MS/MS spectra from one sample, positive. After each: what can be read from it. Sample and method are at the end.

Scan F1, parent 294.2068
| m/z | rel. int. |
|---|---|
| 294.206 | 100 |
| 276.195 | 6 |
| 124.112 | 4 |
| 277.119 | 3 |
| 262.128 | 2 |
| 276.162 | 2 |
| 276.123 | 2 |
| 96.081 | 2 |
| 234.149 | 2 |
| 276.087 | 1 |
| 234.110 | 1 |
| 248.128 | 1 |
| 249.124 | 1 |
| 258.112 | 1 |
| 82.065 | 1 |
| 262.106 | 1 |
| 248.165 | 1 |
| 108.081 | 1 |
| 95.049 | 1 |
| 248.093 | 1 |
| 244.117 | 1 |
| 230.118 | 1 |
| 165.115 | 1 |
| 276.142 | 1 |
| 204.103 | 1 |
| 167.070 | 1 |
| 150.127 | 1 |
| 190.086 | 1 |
Best ion formula, uncertain: C17H28NO3+. Elutes at 0.7 min.

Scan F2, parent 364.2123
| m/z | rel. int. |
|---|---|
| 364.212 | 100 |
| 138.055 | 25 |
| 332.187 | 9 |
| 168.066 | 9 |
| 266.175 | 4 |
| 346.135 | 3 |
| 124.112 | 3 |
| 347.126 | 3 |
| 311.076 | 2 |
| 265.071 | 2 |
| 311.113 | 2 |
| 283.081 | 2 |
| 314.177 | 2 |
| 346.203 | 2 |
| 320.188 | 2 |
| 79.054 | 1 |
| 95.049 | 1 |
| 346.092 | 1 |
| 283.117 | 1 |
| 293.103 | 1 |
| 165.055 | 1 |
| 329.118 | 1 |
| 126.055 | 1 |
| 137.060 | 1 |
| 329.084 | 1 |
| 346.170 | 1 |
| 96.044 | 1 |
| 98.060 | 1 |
Ion C20H30NO5+, likely [M+H]+ of C20H29NO5; structure open. Elutes at 0.7 min.
Annotated peaks: 79.054: C6H7+ | 95.049: C6H7O+ | 96.044: C5H6NO+ | 98.060: C5H8NO+ | 124.112: C8H14N+ | 126.055: C6H8NO2+ | 137.060: C8H9O2+ | 138.055: C7H8NO2+ | 165.055: C9H9O3+ | 168.066: C8H10NO3+ | 266.175: C15H24NO3+ | 332.187: C19H26NO4+ | 364.212: C20H30NO5+ (precursor)

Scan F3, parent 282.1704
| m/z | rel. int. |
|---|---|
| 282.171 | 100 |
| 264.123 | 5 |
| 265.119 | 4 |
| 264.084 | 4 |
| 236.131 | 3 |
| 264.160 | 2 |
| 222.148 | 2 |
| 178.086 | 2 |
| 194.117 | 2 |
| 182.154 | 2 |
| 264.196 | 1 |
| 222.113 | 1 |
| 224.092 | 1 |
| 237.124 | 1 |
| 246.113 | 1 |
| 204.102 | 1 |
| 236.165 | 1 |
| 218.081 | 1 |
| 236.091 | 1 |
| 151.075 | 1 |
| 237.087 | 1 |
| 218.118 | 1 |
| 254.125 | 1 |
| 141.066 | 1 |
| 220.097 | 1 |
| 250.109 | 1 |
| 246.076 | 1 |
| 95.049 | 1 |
Ion C15H24NO4+, likely [M+H]+ of C15H23NO4; structure open. Elutes at 0.8 min.
Annotated peaks: 95.049: C6H7O+ | 151.075: C9H11O2+ | 178.086: C10H12NO2+ | 182.154: C11H20NO+ | 194.117: C11H16NO2+ | 204.102: C12H14NO2+ | 218.118: C13H16NO2+ | 220.097: C12H14NO3+ | 222.113: C12H16NO3+ | 224.092: C11H14NO4+ | 236.165: C14H22NO2+ | 264.160: C15H22NO3+ | 282.171: C15H24NO4+ (precursor)

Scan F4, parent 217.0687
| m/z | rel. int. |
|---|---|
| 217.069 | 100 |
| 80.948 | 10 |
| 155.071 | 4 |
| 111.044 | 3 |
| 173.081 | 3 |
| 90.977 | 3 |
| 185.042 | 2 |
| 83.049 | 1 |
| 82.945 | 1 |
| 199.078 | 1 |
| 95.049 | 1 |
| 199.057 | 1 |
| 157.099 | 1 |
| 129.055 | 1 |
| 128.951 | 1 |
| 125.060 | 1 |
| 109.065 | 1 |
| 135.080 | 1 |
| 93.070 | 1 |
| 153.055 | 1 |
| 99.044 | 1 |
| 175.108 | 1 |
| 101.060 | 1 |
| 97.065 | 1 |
Best ion formula, uncertain: C7H14NaO6+. Elutes at 0.8 min.

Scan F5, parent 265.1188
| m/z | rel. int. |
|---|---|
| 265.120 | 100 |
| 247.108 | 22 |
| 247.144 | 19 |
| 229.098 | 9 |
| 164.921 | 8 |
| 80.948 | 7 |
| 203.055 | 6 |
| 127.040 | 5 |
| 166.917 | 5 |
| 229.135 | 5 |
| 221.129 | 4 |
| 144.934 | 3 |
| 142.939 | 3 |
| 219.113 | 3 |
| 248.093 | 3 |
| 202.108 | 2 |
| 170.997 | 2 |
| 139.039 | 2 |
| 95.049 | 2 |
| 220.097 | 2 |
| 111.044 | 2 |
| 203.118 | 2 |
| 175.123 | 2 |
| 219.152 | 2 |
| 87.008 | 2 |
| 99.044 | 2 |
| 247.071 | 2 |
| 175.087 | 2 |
Composition C13H17N2O4+; not identified further. This scan alone may not settle the call. Elutes at 0.8 min.

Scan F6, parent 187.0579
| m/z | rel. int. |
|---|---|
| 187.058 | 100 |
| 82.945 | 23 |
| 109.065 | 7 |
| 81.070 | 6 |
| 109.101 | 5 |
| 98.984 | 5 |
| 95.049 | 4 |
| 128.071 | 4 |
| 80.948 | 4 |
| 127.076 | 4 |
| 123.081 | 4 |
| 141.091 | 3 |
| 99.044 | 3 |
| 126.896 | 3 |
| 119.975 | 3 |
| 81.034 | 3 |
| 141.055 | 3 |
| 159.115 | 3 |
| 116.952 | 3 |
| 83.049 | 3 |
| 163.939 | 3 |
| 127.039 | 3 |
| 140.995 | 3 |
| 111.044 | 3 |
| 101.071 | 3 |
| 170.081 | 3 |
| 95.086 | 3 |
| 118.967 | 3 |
Best ion formula, uncertain: C6H12NaO5+. This scan alone may not settle the call. Elutes at 0.8 min.

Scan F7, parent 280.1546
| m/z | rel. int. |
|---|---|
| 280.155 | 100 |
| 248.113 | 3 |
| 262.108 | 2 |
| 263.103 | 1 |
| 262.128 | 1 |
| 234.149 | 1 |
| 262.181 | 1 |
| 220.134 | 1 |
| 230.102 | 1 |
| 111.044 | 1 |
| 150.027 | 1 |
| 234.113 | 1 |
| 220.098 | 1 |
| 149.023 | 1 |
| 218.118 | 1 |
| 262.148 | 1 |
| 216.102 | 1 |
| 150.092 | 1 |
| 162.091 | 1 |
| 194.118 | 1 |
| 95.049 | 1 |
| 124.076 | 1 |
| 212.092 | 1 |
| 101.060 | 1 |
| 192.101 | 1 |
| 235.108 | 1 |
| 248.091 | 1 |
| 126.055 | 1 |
Best ion formula, uncertain: C15H22NO4+. Elutes at 0.8 min.
Annotated peaks: 95.049: C6H7O+ | 101.060: C5H9O2+ | 111.044: C6H7O2+ | 124.076: C7H10NO+ | 126.055: C6H8NO2+ | 149.023: C8H5O3+ | 150.092: C9H12NO+ | 162.091: C10H12NO+ | 194.118: C11H16NO2+ | 212.092: C10H14NO4+ | 216.102: C13H14NO2+ | 218.118: C13H16NO2+ | 220.098: C12H14NO3+ | 220.134: C13H18NO2+ | 234.113: C13H16NO3+ | 234.149: C14H20NO2+ | 280.155: C15H22NO4+ (precursor)

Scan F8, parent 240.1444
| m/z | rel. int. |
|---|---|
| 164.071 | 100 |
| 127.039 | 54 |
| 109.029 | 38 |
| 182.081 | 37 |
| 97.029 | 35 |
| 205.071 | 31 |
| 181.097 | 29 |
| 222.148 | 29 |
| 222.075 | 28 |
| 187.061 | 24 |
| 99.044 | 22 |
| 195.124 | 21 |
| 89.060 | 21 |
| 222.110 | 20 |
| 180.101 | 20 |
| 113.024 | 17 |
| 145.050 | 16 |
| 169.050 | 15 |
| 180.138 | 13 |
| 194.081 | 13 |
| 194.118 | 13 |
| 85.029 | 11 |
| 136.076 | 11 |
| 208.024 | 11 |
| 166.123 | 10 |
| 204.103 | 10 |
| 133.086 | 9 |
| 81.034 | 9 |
Best ion formula, uncertain: C9H22NO6+. This spectrum alone may not be enough to confirm it. Elutes at 0.8 min.

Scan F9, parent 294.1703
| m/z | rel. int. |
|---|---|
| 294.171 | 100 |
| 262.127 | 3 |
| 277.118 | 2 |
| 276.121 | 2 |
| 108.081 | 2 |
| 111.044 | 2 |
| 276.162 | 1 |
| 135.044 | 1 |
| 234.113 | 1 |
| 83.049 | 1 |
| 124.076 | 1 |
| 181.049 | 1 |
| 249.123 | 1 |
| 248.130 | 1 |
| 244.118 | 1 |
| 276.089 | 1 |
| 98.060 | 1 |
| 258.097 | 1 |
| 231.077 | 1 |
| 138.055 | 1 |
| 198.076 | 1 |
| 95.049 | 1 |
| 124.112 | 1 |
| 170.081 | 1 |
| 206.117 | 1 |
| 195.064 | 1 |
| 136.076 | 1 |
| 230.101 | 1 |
Best ion formula, uncertain: C16H24NO4+. Elutes at 0.8 min.
Annotated peaks: 83.049: C5H7O+ | 95.049: C6H7O+ | 98.060: C5H8NO+ | 108.081: C7H10N+ | 111.044: C6H7O2+ | 124.076: C7H10NO+ | 124.112: C8H14N+ | 135.044: C8H7O2+ | 136.076: C8H10NO+ | 138.055: C7H8NO2+ | 170.081: C8H12NO3+ | 181.049: C9H9O4+ | 198.076: C9H12NO4+ | 206.117: C12H16NO2+ | 234.113: C13H16NO3+ | 294.171: C16H24NO4+ (precursor)

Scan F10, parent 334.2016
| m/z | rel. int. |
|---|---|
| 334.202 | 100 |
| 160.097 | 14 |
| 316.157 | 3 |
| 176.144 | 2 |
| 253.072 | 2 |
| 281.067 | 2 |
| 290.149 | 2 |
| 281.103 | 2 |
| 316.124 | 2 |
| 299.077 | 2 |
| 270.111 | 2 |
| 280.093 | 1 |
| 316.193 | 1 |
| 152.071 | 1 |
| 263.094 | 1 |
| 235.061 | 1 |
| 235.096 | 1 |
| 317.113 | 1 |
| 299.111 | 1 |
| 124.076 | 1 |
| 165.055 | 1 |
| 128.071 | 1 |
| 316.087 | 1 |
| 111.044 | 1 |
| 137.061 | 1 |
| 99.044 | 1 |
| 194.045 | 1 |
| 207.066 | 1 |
Ion C19H28NO4+, likely [M+H]+ of C19H27NO4; structure open. Elutes at 0.8 min.

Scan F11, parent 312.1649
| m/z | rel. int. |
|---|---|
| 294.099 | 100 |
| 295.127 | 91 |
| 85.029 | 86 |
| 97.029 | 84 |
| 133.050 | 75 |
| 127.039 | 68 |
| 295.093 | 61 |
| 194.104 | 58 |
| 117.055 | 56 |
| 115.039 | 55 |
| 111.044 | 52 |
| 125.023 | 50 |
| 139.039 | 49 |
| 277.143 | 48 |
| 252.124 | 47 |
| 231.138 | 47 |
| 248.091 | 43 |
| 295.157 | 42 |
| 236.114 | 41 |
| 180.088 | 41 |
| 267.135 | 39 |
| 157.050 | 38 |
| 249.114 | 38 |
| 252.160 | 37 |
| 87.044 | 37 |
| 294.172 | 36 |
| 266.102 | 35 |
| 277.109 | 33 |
Best ion formula, uncertain: C12H26NO8+. Another ion of the same compound would help confirm this. Elutes at 0.9 min.

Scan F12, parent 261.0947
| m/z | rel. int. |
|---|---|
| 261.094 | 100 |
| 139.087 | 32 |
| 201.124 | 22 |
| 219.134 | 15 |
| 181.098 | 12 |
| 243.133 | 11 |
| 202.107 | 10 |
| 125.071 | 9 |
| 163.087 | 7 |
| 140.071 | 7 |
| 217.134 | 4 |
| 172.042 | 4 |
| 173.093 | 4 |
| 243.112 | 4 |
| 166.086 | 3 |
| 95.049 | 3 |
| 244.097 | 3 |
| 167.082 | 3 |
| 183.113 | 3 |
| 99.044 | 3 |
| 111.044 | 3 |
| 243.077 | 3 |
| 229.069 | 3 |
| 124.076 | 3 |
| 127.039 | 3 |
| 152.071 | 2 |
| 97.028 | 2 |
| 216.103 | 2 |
Best ion formula, uncertain: C9H18NaO7+. Elutes at 0.9 min.

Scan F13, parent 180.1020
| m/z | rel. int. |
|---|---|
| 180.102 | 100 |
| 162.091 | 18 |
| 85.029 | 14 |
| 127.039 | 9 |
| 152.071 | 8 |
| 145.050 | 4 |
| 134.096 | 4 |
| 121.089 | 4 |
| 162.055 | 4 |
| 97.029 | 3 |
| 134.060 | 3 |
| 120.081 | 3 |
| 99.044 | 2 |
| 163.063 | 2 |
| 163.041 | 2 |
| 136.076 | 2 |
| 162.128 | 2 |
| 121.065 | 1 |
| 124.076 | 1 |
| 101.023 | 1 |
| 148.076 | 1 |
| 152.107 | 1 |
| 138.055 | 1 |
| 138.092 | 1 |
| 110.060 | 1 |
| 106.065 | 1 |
Neutral losses: H2O to 162.091, C2H4 to 152.071, CH2O2 to 134.096, C2H6O to 134.060. Fragments with one fitting formula: 152.107 C9H14NO+, 152.071 C8H10NO2+, 138.092 C8H12NO+, 138.055 C7H8NO2+, 136.076 C8H10NO+, 134.096 C9H12N+, 124.076 C7H10NO+, 121.065 C8H9O+, 120.081 C8H10N+, 99.044 C5H7O2+, 97.029 C5H5O2+, 85.029 C4H5O2+. No formula scored well. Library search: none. Elutes at 0.9 min.

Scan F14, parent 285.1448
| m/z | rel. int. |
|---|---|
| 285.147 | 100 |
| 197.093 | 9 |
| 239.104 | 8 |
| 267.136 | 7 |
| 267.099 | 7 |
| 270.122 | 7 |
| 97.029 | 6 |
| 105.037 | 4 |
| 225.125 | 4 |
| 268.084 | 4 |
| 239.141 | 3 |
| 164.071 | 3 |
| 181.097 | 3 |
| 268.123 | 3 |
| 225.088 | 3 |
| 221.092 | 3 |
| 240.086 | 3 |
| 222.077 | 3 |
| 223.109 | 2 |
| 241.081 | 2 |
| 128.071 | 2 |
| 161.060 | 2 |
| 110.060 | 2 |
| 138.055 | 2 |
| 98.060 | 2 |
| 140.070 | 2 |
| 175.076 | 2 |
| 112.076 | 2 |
Neutral losses: C2H7N to 240.086, CH2O2 to 239.141, C2H6O to 239.104, C2H4O2 to 225.125. Fragments with one fitting formula: 140.070 C7H10NO2+, 138.055 C7H8NO2+, 128.071 C6H10NO2+, 112.076 C6H10NO+, 110.060 C6H8NO+, 98.060 C5H8NO+, 97.029 C5H5O2+. No formula scored well. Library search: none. Elutes at 0.9 min.

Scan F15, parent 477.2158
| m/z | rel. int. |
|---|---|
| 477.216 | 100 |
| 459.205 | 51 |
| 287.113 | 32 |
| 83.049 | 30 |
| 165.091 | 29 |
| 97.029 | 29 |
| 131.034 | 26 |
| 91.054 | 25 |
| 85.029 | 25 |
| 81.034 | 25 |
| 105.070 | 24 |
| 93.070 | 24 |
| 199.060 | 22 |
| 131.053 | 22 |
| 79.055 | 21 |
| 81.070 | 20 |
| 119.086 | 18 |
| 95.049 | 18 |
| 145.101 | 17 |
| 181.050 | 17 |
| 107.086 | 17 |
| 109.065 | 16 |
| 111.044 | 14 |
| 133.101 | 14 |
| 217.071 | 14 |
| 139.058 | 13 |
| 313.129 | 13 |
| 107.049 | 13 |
Neutral losses: H2O to 459.205. Fragments with one fitting formula: 165.091 C10H13O2+, 131.034 C5H7O4+, 119.086 C9H11+, 111.044 C6H7O2+, 109.065 C7H9O+, 107.086 C8H11+, 107.049 C7H7O+, 105.070 C8H9+, 97.029 C5H5O2+, 95.049 C6H7O+, 93.070 C7H9+, 91.054 C7H7+, 85.029 C4H5O2+, 83.049 C5H7O+, 81.070 C6H9+, 81.034 C5H5O+, 79.055 C6H7+. Candidate ion formulas, none certain: C22H37O9S+ 0.34. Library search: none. Elutes at 0.9 min.

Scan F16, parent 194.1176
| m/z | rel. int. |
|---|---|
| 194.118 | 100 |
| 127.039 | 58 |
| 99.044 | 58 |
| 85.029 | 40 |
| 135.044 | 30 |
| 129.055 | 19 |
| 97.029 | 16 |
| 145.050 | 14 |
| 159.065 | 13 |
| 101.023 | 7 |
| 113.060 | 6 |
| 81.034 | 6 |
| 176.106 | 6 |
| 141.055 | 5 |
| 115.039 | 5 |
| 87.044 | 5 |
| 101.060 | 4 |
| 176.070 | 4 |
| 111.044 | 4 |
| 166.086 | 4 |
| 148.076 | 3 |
Neutral losses: C3H9N to 135.044. Fragments with one fitting formula: 113.060 C6H9O2+, 111.044 C6H7O2+, 101.060 C5H9O2+, 99.044 C5H7O2+, 97.029 C5H5O2+, 87.044 C4H7O2+, 85.029 C4H5O2+, 81.034 C5H5O+. No formula scored well. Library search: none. Elutes at 1.0 min.

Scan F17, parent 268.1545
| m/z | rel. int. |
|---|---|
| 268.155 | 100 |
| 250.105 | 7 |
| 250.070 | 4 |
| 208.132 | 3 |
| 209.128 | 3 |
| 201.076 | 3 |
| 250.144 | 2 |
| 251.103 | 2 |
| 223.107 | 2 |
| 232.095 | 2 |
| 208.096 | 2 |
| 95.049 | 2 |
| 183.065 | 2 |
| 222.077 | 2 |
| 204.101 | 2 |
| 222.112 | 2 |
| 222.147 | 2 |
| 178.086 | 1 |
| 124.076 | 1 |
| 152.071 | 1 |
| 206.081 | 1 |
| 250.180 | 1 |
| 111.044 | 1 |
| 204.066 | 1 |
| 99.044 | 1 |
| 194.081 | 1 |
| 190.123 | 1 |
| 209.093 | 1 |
Composition C14H22NO4+; not identified further. This scan alone may not settle the call. Elutes at 1.0 min.

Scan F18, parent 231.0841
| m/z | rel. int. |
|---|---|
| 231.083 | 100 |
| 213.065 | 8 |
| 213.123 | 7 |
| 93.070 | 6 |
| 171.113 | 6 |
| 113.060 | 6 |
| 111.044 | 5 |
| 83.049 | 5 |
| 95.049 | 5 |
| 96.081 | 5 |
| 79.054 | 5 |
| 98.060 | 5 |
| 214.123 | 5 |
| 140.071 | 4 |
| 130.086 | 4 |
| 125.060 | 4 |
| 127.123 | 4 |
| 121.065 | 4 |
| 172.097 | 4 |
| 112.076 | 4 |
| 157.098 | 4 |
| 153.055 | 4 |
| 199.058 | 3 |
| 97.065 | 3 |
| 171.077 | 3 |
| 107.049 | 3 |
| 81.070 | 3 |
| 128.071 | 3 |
Best ion formula, uncertain: C8H16NaO6+. This scan alone may not settle the call. Elutes at 1.0 min.

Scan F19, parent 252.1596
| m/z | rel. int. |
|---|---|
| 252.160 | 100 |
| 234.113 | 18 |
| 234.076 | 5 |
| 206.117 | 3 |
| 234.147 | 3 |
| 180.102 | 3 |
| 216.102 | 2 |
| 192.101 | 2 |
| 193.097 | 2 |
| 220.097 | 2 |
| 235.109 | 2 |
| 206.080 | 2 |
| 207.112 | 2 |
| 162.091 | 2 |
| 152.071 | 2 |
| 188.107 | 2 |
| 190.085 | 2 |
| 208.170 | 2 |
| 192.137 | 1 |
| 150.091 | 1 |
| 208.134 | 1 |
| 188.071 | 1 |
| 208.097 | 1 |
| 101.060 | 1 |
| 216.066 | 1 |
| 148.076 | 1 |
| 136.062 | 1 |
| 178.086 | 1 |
Best ion formula, uncertain: C14H22NO3+. Elutes at 1.0 min.

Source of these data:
Source given for the study: Ocean Environmental Samples
Acquired on: Q Exactive
Method: Q Exactive
Project: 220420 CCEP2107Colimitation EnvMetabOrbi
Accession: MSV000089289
